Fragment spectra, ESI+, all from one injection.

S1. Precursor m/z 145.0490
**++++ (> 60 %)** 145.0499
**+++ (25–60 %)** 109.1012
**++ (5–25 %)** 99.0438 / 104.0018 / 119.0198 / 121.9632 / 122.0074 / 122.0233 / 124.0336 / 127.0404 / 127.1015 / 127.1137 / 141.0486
The ion is C6H9O4+. This scan alone may not settle the call. Retention 232 s.

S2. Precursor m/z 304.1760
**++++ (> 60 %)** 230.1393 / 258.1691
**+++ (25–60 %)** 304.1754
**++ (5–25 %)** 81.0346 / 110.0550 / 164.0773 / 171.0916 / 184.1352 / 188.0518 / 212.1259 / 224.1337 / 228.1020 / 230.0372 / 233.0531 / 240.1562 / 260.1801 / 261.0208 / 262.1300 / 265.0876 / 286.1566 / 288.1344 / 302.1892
Small ions: 171.0916 C11H11N2+. Retention 236 s.

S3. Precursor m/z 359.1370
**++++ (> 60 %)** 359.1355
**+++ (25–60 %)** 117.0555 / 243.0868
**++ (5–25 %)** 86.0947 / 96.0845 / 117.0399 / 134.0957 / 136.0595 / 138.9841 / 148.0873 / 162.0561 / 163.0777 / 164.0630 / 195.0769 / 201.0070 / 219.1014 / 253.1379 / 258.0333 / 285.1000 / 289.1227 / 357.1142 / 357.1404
Small ions: 148.0873 C8H10N3+, 117.0555 C5H9O3+. Retention 238 s.

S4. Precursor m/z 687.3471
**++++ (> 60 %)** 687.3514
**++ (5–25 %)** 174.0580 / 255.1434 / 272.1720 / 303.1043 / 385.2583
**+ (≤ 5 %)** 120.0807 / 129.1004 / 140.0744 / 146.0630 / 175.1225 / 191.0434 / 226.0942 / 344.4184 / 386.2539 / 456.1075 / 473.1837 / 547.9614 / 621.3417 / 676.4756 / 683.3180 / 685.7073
Small ions: 120.0807 C8H10N+. Often a marker: 120.0807 (phenylalanine immonium); isomers are possible. Retention 242 s.

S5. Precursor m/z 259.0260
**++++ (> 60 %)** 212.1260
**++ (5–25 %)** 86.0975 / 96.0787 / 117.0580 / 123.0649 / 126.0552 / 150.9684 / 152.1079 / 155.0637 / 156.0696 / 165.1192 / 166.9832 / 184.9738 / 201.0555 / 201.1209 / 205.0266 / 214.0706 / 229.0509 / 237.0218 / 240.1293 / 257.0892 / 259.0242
Best ion formula, uncertain: C13H8ClN2O2+. This scan alone may not settle the call. Much of the strong signal is not assigned to this ion. Retention 251 s.

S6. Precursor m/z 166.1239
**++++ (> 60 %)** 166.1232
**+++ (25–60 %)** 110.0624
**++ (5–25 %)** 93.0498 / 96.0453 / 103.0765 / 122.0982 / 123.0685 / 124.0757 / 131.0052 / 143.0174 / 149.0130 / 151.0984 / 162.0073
Neutral losses: C3H6 to 124.0757. Small ions: 96.0453 C5H6NO+. Retention 255 s.

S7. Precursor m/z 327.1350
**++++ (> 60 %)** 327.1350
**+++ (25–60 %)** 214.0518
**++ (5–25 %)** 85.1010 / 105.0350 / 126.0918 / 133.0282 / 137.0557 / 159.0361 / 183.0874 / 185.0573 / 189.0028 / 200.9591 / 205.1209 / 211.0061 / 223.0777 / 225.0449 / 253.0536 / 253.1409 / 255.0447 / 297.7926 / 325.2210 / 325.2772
Best ion formula, uncertain: C13H24N2NaO4S+. Another ion of the same compound would help confirm this. Retention 258 s.
Annotated peaks: 85.1010 = C6H13+; 126.0918 = C7H12NO+; 133.0282 = C8H5O2+; 137.0557 = C3H9N2O4+; 205.1209 = C11H18NaO2+; 214.0518 = C7H13NNaO3S+; 223.0777 = C10H16NaO2S+; 253.1409 = C12H22NaO4+ (CH2N2S lost); 327.1350 = precursor

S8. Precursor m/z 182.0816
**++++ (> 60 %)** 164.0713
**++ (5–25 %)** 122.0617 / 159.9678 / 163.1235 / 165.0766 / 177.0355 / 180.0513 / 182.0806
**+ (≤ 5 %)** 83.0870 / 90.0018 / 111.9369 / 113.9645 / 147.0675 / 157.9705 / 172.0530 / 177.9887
C9H12NO3+; most likely C9H11NO3 as [M+H]+. No structure assigned. Retention 261 s.
Annotated peaks: 164.0713 = C9H10NO2+ (H2O lost); 182.0806 = precursor

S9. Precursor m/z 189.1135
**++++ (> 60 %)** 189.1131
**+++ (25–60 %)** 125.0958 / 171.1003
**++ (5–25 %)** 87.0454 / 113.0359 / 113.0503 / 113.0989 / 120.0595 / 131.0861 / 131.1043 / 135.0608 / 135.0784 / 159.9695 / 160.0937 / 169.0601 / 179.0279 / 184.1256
The ion is C9H17O4+. This scan alone may not settle the call. Retention 263 s.

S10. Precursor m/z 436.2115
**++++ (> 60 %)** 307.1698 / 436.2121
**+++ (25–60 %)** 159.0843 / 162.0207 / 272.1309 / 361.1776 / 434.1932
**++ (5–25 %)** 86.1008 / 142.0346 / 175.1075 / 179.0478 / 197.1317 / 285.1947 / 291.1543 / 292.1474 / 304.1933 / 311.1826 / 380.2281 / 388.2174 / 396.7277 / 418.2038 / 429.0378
C18H34N3O7S+; most likely C18H33N3O7S as [M+H]+. No structure assigned. This scan alone may not settle the call. Retention 265 s.
Annotated peaks: 142.0346 = C2H8NO6+; 159.0843 = C8H15OS+; 175.1075 = C7H15N2O3+; 272.1309 = C13H22NO3S+; 292.1474 = C15H22N3OS+; 304.1933 = C15H30NO3S+; 307.1698 = C13H27N2O4S+; 311.1826 = C12H27N2O7+; 436.2121 = precursor

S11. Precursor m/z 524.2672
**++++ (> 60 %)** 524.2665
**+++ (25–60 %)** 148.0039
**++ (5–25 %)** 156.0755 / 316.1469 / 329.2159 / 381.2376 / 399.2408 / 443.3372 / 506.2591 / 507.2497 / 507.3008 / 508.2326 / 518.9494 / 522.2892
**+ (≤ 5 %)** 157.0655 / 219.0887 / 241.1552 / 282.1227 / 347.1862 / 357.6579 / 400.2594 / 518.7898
Best ion formula, uncertain: C25H43NNaO7S+. Retention 276 s.

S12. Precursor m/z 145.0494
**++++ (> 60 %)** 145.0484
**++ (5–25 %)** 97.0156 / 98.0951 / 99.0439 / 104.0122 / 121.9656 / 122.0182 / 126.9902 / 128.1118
Best ion formula, uncertain: C6H9O4+. Retention 277 s.

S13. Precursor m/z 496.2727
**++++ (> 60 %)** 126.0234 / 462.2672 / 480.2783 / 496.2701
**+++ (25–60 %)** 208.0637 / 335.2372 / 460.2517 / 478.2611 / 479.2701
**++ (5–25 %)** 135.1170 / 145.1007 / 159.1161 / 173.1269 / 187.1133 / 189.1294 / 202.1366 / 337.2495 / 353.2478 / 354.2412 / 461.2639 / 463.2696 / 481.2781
Neutral losses: H2O to 478.2611, 2 H2O to 460.2517. Small ions: 145.1007 C11H13+, 135.1170 C10H15+. Retention 290 s.

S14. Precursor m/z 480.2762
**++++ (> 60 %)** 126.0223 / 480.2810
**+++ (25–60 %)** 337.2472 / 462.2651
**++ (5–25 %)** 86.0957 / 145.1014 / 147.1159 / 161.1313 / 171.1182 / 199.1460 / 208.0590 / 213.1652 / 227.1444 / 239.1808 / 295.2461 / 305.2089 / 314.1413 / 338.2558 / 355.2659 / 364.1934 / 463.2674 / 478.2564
The ion is C26H42NO5S+. This scan alone may not settle the call. Retention 294 s.

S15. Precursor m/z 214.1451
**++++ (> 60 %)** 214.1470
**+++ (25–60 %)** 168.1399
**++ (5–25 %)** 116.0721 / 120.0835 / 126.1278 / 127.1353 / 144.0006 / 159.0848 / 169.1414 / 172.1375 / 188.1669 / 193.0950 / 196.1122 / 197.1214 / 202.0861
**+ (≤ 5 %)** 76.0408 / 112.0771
Neutral losses: CH2O2 to 168.1399. Small ions: 126.1278 C8H16N+. Retention 313 s.

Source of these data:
Organism or sample type: Mus musculus
Instrument: maXis
Sample: treatment: saline, Streptococcus; material: liver
Title: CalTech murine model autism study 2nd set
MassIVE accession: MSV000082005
